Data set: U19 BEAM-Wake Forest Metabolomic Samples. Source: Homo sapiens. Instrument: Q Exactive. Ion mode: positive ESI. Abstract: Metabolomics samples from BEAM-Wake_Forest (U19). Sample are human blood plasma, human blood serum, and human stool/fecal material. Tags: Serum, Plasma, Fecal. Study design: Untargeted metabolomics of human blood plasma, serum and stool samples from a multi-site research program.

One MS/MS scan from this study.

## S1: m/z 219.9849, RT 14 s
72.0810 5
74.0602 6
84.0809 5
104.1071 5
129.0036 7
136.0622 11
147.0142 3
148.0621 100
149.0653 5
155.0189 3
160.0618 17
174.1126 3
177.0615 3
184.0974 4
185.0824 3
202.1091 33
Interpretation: No confident match or formula.
